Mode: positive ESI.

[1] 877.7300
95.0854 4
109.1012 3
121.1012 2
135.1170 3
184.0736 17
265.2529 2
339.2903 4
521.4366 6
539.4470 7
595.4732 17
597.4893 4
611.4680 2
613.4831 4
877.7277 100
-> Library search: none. No confident formula. Fragments with one fitting formula: 135.1170 C10H15+, 121.1012 C9H13+, 109.1012 C8H13+, 95.0854 C7H11+. Elutes at 1462 s.

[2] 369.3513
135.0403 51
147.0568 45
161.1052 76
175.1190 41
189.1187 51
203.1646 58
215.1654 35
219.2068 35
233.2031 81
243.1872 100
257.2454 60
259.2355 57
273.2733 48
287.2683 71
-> Ion formula C27H45+; adduct and structure open. A better scan would help confirm this. Some main peaks are unassigned, so the spectrum may be mixed. Elutes at 1464 s.

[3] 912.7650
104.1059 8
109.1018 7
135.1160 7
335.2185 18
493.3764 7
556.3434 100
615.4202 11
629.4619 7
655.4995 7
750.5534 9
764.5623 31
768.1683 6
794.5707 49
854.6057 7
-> Ion formula probably C57H102NO7+. A better scan would help confirm this. Elutes at 1464 s.

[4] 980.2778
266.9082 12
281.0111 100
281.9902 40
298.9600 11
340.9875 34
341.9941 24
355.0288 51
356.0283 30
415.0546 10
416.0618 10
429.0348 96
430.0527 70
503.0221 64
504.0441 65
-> Reads as siloxane background ion. A better scan would help confirm this. Elutes at 1467 s.

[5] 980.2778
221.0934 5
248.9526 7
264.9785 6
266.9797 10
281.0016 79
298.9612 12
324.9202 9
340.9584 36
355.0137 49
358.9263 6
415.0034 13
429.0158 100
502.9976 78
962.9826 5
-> Reads as siloxane background ion. A better scan would help confirm this. Elutes at 1467 s.

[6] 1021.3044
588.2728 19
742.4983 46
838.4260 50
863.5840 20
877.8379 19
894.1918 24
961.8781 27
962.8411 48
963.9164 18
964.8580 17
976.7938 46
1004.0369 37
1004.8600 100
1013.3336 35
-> Ion formula probably C47H54N2NaO22+. Another ion of the same compound would help confirm this. Some main peaks are unassigned, so the spectrum may be mixed. Elutes at 1469 s.

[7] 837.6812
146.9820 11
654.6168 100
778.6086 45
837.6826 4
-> Likely the lipid SM 42:1;O2 (C47H95N2O6P, [M+Na]+). Elutes at 1469 s.
Annotated peaks: 837.6826 precursor; 778.6086 C44H86NNaO6P+ (loss of C3H9N); 146.9820 C2H5NaO4P+

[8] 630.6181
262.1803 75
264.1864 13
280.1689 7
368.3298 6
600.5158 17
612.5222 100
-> Ion formula probably C42H80NO2+. A better scan would help confirm this. Some main peaks are unassigned, so the spectrum may be mixed. Elutes at 1472 s.

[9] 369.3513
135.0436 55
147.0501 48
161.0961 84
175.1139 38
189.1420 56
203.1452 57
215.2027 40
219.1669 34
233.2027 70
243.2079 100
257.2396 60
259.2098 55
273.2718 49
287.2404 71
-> Ion formula C27H45+; adduct and structure open. A better scan would help confirm this. Some main peaks are unassigned, so the spectrum may be mixed. Elutes at 1474 s.

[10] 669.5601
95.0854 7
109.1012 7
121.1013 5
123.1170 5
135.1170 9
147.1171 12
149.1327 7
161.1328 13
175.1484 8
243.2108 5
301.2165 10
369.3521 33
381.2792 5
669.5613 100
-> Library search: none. Formula candidates: C47H73O2+ 0.80. If right, neutral C47H72O2, [M+H]+. Assuming C47H73O2+: fragments: 381.2792 C26H37O2+, 369.3521 C27H45+, 301.2165 C20H29O2+, 243.2108 C18H27+, 175.1484 C13H19+, 161.1328 C12H17+, 149.1327 C11H17+, 147.1171 C11H15+, 135.1170 C10H15+, 123.1170 C9H15+, 121.1013 C9H13+, 109.1012 C8H13+, 95.0854 C7H11+. Elutes at 1474 s.

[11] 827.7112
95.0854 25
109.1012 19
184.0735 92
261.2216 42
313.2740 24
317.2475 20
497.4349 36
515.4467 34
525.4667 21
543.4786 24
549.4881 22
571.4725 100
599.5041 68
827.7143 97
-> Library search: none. No confident formula. Fragments with one fitting formula: 109.1012 C8H13+, 95.0854 C7H11+. Elutes at 1475 s.

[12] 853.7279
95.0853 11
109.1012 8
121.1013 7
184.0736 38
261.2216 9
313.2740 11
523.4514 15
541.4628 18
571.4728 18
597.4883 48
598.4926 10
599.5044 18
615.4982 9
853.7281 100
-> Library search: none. No confident formula. Fragments with one fitting formula: 121.1013 C9H13+, 109.1012 C8H13+, 95.0853 C7H11+. Elutes at 1478 s.

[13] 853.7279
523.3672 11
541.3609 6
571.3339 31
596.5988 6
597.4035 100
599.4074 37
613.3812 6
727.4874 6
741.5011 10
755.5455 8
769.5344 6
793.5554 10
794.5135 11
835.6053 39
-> Ion formula probably C55H97O6+. A better scan would help confirm this. Some main peaks are unassigned, so the spectrum may be mixed. Elutes at 1478 s.

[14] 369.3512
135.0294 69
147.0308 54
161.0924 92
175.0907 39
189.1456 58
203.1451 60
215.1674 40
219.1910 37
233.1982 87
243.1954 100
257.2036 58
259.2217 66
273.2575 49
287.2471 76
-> Ion formula C27H45+; adduct and structure open. A better scan would help confirm this. Some main peaks are unassigned, so the spectrum may be mixed. Elutes at 1482 s.

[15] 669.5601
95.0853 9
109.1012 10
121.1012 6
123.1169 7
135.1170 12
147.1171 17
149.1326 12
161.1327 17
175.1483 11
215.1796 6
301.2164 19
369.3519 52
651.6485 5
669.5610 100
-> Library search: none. Formula candidates: C47H73O2+ 0.75. If right, neutral C47H72O2, [M+H]+. Assuming C47H73O2+: peaks explained: 369.3519 C27H45+, 301.2164 C20H29O2+, 215.1796 C16H23+, 175.1483 C13H19+, 161.1327 C12H17+, 149.1326 C11H17+, 147.1171 C11H15+, 135.1170 C10H15+, 123.1169 C9H15+, 121.1012 C9H13+, 109.1012 C8H13+, 95.0853 C7H11+. Elutes at 1482 s.

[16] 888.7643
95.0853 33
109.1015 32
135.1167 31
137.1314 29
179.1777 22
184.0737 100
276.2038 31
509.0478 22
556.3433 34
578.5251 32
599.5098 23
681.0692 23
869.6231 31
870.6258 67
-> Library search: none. No confident formula. Fragments with one fitting formula: 135.1167 C10H15+, 109.1015 C8H13+, 95.0853 C7H11+. Elutes at 1483 s.

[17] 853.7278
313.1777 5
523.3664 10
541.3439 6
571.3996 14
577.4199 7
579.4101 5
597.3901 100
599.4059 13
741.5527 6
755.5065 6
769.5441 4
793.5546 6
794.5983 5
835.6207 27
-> Ion formula probably C55H97O6+. A better scan would help confirm this. Some main peaks are unassigned, so the spectrum may be mixed. Elutes at 1485 s.

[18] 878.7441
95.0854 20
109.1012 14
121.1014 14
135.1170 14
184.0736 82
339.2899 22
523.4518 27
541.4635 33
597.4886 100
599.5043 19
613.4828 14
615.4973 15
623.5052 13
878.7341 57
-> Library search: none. No confident formula. Fragments with one fitting formula: 135.1170 C10H15+, 121.1014 C9H13+, 109.1012 C8H13+, 95.0854 C7H11+. Elutes at 1486 s.

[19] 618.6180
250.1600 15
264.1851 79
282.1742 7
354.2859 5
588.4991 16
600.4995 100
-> Ion formula C41H80NO2+; adduct and structure open. A better scan would help confirm this. Some main peaks are unassigned, so the spectrum may be mixed. Elutes at 1488 s.

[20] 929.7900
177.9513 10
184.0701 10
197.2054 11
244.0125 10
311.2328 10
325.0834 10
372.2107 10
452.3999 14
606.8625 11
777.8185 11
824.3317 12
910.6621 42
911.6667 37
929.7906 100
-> Ion formula probably C57H105N2O7+. Another ion of the same compound would help confirm this. Elutes at 1491 s.

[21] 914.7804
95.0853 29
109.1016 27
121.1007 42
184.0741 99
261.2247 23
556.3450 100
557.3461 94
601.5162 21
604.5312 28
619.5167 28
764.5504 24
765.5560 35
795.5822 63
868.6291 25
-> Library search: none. No confident formula. Fragments with one fitting formula: 121.1007 C9H13+, 109.1016 C8H13+, 95.0853 C7H11+. Elutes at 1491 s.

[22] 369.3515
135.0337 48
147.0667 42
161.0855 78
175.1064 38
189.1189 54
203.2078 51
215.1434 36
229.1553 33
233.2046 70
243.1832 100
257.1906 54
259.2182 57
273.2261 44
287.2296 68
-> Ion formula C27H45+; adduct and structure open. A better scan would help confirm this. Some main peaks are unassigned, so the spectrum may be mixed. Elutes at 1493 s.

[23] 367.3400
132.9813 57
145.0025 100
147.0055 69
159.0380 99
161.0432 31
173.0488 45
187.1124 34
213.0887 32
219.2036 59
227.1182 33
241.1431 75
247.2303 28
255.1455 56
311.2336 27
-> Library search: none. No confident formula. Elutes at 1493 s.

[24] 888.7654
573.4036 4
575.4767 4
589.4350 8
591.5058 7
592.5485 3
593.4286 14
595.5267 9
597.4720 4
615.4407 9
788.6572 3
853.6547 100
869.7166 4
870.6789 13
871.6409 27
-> Ion formula C55H102NO7+; adduct and structure open. A better scan would help confirm this. Some main peaks are unassigned, so the spectrum may be mixed. Elutes at 1493 s.

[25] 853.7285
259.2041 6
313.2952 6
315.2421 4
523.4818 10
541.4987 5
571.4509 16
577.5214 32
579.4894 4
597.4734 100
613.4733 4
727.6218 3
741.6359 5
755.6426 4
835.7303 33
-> Ion formula probably C55H97O6+. Some main peaks are unassigned, so the spectrum may be mixed. Elutes at 1495 s.

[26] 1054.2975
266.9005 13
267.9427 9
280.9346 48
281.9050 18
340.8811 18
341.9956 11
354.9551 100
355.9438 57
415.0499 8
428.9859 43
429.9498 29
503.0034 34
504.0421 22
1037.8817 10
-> Reads as siloxane background ion. A better scan would help confirm this. Elutes at 1496 s.

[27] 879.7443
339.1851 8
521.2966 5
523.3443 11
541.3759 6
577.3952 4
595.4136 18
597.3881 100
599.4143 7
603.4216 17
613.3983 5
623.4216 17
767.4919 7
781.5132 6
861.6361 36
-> Ion formula probably C57H99O6+. A better scan would help confirm this. Some main peaks are unassigned, so the spectrum may be mixed. Elutes at 1498 s.

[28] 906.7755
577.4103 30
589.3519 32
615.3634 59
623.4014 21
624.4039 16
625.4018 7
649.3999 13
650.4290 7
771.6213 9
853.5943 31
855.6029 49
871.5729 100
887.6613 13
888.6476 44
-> Ion formula probably C55H104NO8+. Another ion of the same compound would help confirm this. Some main peaks are unassigned, so the spectrum may be mixed. Elutes at 1500 s.

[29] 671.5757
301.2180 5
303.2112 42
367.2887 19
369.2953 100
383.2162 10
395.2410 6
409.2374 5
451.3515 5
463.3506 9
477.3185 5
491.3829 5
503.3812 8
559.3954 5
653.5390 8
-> Ion formula probably C47H75O2+. A better scan would help confirm this. Some main peaks are unassigned, so the spectrum may be mixed. Elutes at 1500 s.

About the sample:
Sample origin: Homo sapiens
Acquired on: LTQ Velos ETD
Sample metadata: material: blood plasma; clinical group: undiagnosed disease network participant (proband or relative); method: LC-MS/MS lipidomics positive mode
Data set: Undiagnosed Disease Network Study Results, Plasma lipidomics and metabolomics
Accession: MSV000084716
